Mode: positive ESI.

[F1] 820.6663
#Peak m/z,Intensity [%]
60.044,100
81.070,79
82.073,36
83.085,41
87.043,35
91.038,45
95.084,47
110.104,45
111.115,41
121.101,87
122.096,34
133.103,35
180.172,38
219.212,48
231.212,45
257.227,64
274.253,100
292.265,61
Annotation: Tentative composition C49H90NO8+. Elutes at 841 s.

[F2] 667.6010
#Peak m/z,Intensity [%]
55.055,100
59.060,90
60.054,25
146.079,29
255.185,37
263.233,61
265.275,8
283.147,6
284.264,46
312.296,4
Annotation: By mass alone: 59.060 C2H7N2+, 55.055 C4H7+. Tentative formulas, best first: C40H79N2O5+ (score 0.24, explains 67%). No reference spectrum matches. Elutes at 833 s.

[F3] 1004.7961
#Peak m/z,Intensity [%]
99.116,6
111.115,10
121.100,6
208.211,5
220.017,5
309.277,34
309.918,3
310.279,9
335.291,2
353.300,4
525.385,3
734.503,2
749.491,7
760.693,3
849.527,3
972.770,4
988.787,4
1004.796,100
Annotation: Tentative composition C56H110NO13+. A better scan would help confirm this. Elutes at 834 s.

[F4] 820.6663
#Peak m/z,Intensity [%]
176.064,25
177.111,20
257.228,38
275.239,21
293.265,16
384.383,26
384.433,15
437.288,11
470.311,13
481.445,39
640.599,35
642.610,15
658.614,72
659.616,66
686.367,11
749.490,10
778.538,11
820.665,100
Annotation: Likely the lipid HexCer 43:3;O3 (C49H91NO9, [M+H-H2O]+). A better scan would help confirm this. Estimated probability 0.80. Elutes at 841 s.
Fragment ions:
820.665: C49H90NO8+ (precursor)
659.616: C40H83O6+ (C9H7NO2 lost)
658.614: C43H80NO3+ (C6H10O5 lost)
642.610: C47H78+•
470.311: C25H44NO7+
437.288: C25H41O6+
384.383: C24H50NO2+

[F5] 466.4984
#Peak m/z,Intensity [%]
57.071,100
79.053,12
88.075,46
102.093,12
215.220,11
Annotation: The ion is C31H64NO+. A better scan would help confirm this. Elutes at 838 s.

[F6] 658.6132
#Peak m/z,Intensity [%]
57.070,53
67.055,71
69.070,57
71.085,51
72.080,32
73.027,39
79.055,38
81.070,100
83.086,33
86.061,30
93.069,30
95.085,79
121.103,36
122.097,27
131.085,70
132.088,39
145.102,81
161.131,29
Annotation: Tentative formulas, best first: C43H80NO3+ (score 0.70, explains 64%). If C43H80NO3+: main product ions: 145.102 C11H13+, 131.085 C10H11+, 122.097 C8H12N+, 95.085 C7H11+, 86.061 C4H8NO+, 83.086 C6H11+, 81.070 C6H9+, 79.055 C6H7+, 72.080 C4H10N+, 71.085 C5H11+, 69.070 C5H9+, 67.055 C5H7+, 57.070 C4H9+. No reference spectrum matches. Elutes at 832 s.

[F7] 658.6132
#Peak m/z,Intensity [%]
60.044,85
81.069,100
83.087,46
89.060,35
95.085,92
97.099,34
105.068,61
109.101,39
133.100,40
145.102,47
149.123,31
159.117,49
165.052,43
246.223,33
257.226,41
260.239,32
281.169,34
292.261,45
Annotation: By mass alone: 159.117 C12H15+, 109.101 C8H13+, 89.060 C4H9O2+, 81.069 C6H9+, 60.044 C2H6NO+. No confident formula. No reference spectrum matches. Elutes at 837 s.

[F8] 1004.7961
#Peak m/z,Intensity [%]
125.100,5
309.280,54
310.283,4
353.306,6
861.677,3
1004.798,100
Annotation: C56H110NO13+; most likely C56H106O13 as [M+NH4]+. No structure assigned. Elutes at 835 s.

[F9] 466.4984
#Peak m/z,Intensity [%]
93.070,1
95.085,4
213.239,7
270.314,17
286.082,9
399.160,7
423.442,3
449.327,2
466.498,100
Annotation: Tentative composition C31H64NO+. A better scan would help confirm this. Elutes at 838 s.

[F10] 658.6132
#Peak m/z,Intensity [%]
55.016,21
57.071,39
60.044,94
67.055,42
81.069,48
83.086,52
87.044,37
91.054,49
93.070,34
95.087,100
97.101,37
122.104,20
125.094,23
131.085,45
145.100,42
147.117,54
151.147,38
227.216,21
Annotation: By mass alone: 147.117 C11H15+, 97.101 C7H13+, 93.070 C7H9+, 91.054 C7H7+, 87.044 C4H7O2+, 60.044 C2H6NO+. No confident formula. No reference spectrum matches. Elutes at 837 s.

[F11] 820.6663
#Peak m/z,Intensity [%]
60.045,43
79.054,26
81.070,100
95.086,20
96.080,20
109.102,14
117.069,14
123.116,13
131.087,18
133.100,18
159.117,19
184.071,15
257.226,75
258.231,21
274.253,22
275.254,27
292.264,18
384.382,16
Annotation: Likely the lipid HexCer 43:3;O3 (C49H91NO9, [M+H-H2O]+). A better scan would help confirm this. Estimated probability 0.80. Elutes at 837 s.
Fragment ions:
384.382: C24H50NO2+
292.264: C19H34NO+
274.253: C19H32N+
257.226: C19H29+
159.117: C12H15+
117.069: C9H9+
109.102: C8H13+
96.080: C6H10N+
95.086: C7H11+
81.070: C6H9+
79.054: C6H7+
60.045: C2H6NO+

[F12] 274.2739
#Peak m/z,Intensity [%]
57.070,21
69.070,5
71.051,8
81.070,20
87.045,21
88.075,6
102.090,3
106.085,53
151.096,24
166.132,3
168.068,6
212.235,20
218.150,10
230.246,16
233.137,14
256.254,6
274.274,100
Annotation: The ion is C16H36NO2+. A better scan would help confirm this. Elutes at 840 s.

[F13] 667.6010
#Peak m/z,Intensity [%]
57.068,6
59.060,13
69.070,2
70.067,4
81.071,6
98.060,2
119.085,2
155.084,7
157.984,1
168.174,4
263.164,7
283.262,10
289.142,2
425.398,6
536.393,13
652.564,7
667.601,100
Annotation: By mass alone: 168.174 C11H22N+, 119.085 C9H11+, 98.060 C5H8NO+, 69.070 C5H9+, 59.060 C2H7N2+. No confident formula. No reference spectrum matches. Elutes at 838 s.

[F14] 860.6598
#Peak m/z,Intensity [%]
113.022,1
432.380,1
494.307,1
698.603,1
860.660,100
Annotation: Tentative composition C49H91NNaO9+. Estimated probability 0.56. Elutes at 834 s.
Fragment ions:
860.660: C49H91NNaO9+ (precursor)
698.603: C43H81NNaO4+ (C6H10O5 lost)
494.307: C25H45NNaO7+
432.380: C26H51NNaO2+
113.022: C3H6NaO3+

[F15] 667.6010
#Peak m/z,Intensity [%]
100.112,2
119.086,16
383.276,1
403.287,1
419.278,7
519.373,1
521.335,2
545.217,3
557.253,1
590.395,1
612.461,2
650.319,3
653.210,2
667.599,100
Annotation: By mass alone: 119.086 C9H11+, 100.112 C6H14N+. No confident formula. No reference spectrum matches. Elutes at 836 s.

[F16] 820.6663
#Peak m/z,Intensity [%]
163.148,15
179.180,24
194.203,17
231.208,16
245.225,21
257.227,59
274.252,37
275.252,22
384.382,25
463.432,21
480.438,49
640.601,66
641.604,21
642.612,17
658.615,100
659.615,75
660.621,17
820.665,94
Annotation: Likely the lipid HexCer 43:3;O3 (C49H91NO9, [M+H-H2O]+). Estimated probability 0.81. Elutes at 837 s.
Fragment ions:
820.665: C49H90NO8+ (precursor)
659.615: C40H83O6+ (C9H7NO2 lost)
658.615: C43H80NO3+ (C6H10O5 lost)
642.612: C47H78+•
640.601: C43H78NO2+ (C6H12O6 lost)
384.382: C24H50NO2+
257.227: C19H29+
179.180: C13H23+
163.148: C12H19+

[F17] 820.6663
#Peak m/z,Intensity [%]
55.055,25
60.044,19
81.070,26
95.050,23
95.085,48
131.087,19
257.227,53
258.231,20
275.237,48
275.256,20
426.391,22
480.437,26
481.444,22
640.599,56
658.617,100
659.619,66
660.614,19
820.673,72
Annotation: Precursor loses C6H12O6 to 640.599. By mass alone: 95.085 C7H11+, 81.070 C6H9+, 60.044 C2H6NO+. No confident formula. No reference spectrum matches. Elutes at 839 s.

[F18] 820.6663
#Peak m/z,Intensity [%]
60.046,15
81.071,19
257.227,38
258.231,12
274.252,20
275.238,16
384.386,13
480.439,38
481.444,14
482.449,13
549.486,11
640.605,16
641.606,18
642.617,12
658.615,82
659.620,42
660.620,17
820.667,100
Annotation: Likely the lipid HexCer 43:3;O3 (C49H91NO9, [M+H-H2O]+). Estimated probability 0.82. Elutes at 833 s.
Fragment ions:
820.667: C49H90NO8+ (precursor)
658.615: C43H80NO3+ (C6H10O5 lost)
642.617: C43H80NO2+ (C6H10O6 lost)
641.606: C40H81O5+ (C9H9NO3 lost)
640.605: C43H78NO2+ (C6H12O6 lost)
549.486: C35H65O4+
482.449: C34H58O+•
480.439: C30H58NO3+
274.252: C19H32N+
257.227: C19H29+

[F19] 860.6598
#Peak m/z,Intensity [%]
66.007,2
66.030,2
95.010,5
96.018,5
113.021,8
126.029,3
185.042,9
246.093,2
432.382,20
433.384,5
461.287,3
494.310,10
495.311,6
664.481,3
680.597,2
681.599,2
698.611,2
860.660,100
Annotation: Precursor loses C6H12O6 to 680.597. No confident formula. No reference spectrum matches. Elutes at 834 s.

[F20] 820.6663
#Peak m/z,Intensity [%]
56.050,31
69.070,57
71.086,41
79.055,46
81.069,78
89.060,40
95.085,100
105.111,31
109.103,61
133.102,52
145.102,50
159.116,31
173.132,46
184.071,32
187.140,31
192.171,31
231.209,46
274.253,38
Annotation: By mass alone: 173.132 C13H17+, 95.085 C7H11+, 89.060 C4H9O2+, 79.055 C6H7+, 69.070 C5H9+, 56.050 C3H6N+. No confident formula. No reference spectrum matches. Elutes at 840 s.

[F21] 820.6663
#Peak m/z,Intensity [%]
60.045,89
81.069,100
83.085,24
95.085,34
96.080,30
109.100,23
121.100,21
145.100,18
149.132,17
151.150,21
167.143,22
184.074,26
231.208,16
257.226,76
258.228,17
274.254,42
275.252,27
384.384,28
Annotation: Likely the lipid HexCer 43:3;O3 (C49H91NO9, [M+H-H2O]+). A better scan would help confirm this. Estimated probability 0.80. Elutes at 836 s.
Fragment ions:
384.384: C24H50NO2+
274.254: C19H32N+
257.226: C19H29+
167.143: C11H19O+
149.132: C11H17+
145.100: C11H13+
96.080: C6H10N+
95.085: C7H11+
83.085: C6H11+
81.069: C6H9+
60.045: C2H6NO+

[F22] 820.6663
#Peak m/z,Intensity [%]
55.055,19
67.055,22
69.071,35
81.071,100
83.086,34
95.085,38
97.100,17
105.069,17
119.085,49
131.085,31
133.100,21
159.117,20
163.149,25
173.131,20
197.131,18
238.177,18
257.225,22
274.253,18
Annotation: Likely the lipid HexCer 43:3;O3 (C49H91NO9, [M+H-H2O]+). A better scan would help confirm this. Estimated probability 0.80. Elutes at 839 s.
Fragment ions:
274.253: C19H32N+
257.225: C19H29+
173.131: C13H17+
163.149: C12H19+
159.117: C12H15+
133.100: C10H13+
131.085: C10H11+
119.085: C9H11+
105.069: C8H9+
97.100: C7H13+
95.085: C7H11+
83.086: C6H11+
81.071: C6H9+
69.071: C5H9+
67.055: C5H7+

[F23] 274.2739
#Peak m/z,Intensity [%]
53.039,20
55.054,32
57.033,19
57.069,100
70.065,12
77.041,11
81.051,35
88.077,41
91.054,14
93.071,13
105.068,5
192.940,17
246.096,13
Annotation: C16H36NO2+; most likely C16H35NO2 as [M+H]+. No structure assigned. Estimated probability 0.86. Elutes at 840 s.
Possible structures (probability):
Lauryldiethanolamine, CCCCCCCCCCCCN(CCO)CCO as [M+H]+: 0.34
Palmitic acid, CCCCCCCCCCCCCCCC(=O)O as [M+NH4]+: 0.12
something else: 0.54
Fragment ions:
70.065: C4H8N+
57.069: C4H9+
57.033: C3H5O+
55.054: C4H7+
53.039: C4H5+

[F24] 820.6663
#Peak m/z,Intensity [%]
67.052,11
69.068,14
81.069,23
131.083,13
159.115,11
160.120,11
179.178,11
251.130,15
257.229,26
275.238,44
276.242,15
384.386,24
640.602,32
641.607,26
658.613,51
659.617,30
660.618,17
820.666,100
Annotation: Likely the lipid HexCer 43:3;O3 (C49H91NO9, [M+H-H2O]+). Estimated probability 0.80. Elutes at 840 s.
Fragment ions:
820.666: C49H90NO8+ (precursor)
659.617: C40H83O6+ (C9H7NO2 lost)
658.613: C43H80NO3+ (C6H10O5 lost)
641.607: C40H81O5+ (C9H9NO3 lost)
640.602: C43H78NO2+ (C6H12O6 lost)
275.238: C19H31O+
251.130: C17H17NO+•
81.069: C6H9+

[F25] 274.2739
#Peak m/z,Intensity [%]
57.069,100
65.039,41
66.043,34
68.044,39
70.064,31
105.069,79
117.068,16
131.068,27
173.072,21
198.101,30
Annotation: Tentative composition C16H36NO2+. Elutes at 840 s.

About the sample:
Sample origin: Tunicata
MS platform: 6545 Q-TOF LC/MS
Preparation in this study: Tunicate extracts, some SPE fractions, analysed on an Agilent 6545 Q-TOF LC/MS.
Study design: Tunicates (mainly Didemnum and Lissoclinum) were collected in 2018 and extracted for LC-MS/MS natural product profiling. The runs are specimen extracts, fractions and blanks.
Material: tunicate
Method: Agilent 6545 Q-TOF LC/MS
Project: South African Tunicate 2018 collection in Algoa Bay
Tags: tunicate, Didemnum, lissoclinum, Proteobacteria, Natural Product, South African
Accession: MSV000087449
